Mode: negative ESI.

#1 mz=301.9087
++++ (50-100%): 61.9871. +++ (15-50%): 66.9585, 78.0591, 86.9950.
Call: Reads as inorganic or metal-containing ion. Confidence 0.65. Eluted at 15.4 min. Energy setting: 24.

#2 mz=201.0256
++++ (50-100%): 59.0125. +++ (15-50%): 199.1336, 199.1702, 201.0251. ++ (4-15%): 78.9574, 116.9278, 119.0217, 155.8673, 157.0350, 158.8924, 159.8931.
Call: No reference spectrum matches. No confident formula. Neutral losses: CO2 to 157.0350. Eluted at 16.8 min. Energy setting: 24.

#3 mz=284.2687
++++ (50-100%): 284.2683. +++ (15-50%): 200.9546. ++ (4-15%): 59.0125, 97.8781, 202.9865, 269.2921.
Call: Ion formula C18H35O2-; adduct and structure open. What was isolated is the M+1 isotope of that ion. Eluted at 16.7 min. Energy setting: 24.

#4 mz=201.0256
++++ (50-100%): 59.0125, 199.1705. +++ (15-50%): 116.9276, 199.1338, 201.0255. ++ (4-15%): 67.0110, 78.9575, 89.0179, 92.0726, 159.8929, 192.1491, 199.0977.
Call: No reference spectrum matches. No confident formula. Eluted at 16.5 min. Energy setting: 24.

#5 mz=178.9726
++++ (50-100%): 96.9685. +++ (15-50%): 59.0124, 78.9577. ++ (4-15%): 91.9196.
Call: Reads as inorganic or metal-containing ion. Confidence 0.80. The spectrum may be mixed. Eluted at 16.3 min. Energy setting: 24.

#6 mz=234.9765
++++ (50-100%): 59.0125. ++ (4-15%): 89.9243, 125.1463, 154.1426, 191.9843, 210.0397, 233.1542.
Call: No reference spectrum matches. Tentative formulas, best first: C6H4ClN2O6- 0.30; C4H9ClO7P- 0.12. Eluted at 16.2 min. Energy setting: 24.

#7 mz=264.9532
++++ (50-100%): 166.9744 [C3H4O6P- (H3PO4 lost)]. +++ (15-50%): 78.9576, 176.9359 [H3O7P2- (C3H4O3 lost)]. ++ (4-15%): 90.8682, 92.0756, 234.8728, 262.8190.
Call: Likely 2,3-Bisphosphoglyceric acid, O=C(O)C(COP(=O)(O)O)OP(=O)(O)O (C3H8O10P2, [M-H]-). Likely class: Organooxygen compounds. Confidence 0.77. Eluted at 15.5 min. Energy setting: 24.
Structure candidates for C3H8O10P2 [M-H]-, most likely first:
2,3-Bisphosphoglyceric acid, O=C(O)C(COP(=O)(O)O)OP(=O)(O)O 0.77
O=C(O)C(CO)OP(=O)(O)OP(=O)(O)O 0.03
none of these 0.20

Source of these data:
Source: Homo sapiens
MS platform: Thermo Q Exactive Orbitrap
Study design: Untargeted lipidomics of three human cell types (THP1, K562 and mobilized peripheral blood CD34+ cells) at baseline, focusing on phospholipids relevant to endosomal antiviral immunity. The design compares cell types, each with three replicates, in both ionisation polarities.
Genotype: IFITM3 overexpression
Strain: K562
Material: cultured cells
Sample metadata: chromatography: Reversed phase; ACQUITY UPLC HSS T3 (150 x 2.1mm,1.8um); group: K562 Oe-IFITM3
Project: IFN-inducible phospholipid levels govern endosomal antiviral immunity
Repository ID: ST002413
